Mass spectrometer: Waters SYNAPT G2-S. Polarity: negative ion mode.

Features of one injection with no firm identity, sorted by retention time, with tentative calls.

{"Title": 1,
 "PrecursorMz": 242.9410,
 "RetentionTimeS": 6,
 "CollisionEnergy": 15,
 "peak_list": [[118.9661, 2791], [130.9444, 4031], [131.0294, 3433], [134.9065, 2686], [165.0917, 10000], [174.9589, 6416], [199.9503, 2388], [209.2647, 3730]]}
Likely inorganic or metal-containing ion. This scan alone may not settle the call.

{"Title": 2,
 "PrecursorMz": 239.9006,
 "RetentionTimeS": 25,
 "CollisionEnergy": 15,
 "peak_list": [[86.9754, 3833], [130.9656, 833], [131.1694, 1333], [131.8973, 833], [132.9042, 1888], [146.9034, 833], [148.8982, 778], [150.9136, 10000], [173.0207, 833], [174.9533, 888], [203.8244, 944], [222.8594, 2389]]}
Likely inorganic or metal-containing ion. This scan alone may not settle the call.

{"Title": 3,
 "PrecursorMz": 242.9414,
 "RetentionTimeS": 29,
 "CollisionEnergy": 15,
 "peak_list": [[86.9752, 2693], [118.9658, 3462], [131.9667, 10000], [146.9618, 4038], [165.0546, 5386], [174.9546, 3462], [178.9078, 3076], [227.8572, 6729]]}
Likely inorganic or metal-containing ion. This scan alone may not settle the call.

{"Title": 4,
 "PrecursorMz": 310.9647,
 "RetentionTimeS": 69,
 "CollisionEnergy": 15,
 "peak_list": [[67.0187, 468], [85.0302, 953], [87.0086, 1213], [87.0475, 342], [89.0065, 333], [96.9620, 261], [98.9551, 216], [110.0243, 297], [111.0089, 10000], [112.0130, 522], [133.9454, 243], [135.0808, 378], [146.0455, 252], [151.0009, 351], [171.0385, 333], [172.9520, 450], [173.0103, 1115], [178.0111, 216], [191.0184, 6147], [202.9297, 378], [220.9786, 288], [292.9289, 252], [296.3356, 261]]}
Tentative formulas, best first: C7H7N2O8S2- (score 0.36, explains 70%).

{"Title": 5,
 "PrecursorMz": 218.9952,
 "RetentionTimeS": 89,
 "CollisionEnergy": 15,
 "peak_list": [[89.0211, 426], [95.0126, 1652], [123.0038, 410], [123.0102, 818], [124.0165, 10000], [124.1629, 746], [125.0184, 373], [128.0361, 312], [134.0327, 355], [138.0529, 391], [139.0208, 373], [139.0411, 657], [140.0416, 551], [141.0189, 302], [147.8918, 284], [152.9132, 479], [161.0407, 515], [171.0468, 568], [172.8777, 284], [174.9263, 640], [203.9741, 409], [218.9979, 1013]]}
Likely formula C7H8O6S ([M-H]-, ion C7H7O6S-). Class: Organic sulfuric acids and derivatives. This scan alone may not settle the call.
Chance of each structure for C7H8O6S [M-H]-: Methylpyrogallol sulfate 1, COc1cccc(O)c1OS(=O)(=O)O: 0.08; Methylpyrogallol sulfate 2, COc1cccc(OS(=O)(=O)O)c1O: 0.06; 2-methylpyrogallol sulfate, COc1c(O)cccc1OS(=O)(=O)O: 0.03; something else: 0.83

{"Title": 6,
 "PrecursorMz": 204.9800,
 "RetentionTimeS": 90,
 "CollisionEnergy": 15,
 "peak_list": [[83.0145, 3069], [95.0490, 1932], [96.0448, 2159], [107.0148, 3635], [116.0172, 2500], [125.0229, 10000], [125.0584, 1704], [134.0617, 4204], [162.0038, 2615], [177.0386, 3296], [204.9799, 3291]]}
The ion is C6H5O6S-. This scan alone may not settle the call.

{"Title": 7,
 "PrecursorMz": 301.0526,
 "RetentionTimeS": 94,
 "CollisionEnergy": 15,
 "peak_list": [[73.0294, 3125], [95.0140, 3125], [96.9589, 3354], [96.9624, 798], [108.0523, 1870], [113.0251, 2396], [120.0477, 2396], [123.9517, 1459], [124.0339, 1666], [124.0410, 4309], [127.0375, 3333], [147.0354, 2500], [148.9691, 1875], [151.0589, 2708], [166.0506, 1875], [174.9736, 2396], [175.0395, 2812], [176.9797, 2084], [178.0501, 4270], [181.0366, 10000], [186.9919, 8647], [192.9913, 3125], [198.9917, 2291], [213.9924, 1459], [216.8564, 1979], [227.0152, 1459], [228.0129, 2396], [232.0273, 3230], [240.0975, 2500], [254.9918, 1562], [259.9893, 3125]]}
Not annotated.

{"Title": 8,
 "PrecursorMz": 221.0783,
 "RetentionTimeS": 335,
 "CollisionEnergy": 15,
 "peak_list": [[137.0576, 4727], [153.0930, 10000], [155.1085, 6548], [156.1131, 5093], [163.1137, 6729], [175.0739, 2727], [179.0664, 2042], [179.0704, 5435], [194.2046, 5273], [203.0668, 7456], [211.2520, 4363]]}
Precursor loses H2O to 203.0668, CH2O2 to 175.0739.

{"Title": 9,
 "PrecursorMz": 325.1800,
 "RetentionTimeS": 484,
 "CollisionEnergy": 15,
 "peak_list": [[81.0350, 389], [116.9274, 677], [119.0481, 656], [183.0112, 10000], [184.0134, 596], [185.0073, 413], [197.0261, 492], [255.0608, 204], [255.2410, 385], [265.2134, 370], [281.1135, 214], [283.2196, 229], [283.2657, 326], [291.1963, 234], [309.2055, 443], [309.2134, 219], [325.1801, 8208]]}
Probably not a sample metabolite as such: iron adduct ion, FeC12H33N2O4-.

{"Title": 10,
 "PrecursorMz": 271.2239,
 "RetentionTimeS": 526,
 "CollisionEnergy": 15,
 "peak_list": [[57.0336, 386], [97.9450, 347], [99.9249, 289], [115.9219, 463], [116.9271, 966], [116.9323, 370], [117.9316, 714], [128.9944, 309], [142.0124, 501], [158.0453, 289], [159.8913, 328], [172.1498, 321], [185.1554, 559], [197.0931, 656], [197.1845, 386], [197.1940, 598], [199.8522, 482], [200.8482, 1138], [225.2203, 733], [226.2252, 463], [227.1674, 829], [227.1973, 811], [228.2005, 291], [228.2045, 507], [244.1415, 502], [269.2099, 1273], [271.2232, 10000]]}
Precursor loses CH2O2 to 225.2203.

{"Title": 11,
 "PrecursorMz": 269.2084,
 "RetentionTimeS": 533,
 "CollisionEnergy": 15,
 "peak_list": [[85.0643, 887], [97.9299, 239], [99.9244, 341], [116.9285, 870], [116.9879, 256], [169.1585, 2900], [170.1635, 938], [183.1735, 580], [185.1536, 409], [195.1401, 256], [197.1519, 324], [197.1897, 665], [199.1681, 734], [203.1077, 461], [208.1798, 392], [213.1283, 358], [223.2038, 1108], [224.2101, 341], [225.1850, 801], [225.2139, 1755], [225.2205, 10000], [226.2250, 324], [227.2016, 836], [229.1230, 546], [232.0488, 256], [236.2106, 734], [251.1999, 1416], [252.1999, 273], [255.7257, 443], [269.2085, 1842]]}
Precursor loses H2O to 251.1999, CO2 to 225.2205, CH2O2 to 223.2038.

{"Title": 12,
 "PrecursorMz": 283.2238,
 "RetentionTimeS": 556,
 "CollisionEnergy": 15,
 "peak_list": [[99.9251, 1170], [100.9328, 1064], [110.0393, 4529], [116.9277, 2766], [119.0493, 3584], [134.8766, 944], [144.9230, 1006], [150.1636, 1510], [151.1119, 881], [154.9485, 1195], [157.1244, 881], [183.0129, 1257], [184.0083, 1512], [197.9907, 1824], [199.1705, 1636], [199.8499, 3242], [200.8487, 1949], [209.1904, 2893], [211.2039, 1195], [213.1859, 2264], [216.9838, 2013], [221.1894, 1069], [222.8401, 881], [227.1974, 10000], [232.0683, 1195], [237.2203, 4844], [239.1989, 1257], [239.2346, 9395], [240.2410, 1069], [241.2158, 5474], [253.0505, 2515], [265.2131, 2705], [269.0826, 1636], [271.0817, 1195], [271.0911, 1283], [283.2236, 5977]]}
Precursor loses H2O to 265.2131, CO2 to 239.2346, CH2O2 to 237.2203.

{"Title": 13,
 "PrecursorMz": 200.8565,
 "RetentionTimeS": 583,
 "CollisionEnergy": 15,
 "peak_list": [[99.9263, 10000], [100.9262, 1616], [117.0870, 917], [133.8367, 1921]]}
Likely inorganic or metal-containing ion. This scan alone may not settle the call.

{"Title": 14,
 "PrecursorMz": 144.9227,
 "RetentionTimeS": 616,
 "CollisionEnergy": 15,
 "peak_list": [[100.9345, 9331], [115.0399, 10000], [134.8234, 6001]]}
Likely inorganic or metal-containing ion. This scan alone may not settle the call.

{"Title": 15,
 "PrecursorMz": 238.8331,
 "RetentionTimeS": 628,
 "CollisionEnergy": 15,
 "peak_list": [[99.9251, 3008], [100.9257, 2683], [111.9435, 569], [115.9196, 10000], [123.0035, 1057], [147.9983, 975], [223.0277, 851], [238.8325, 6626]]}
Likely inorganic or metal-containing ion.

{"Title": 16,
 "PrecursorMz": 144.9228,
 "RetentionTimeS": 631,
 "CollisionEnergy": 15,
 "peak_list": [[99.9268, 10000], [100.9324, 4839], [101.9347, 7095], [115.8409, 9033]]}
Likely metal adduct ion. This scan alone may not settle the call.
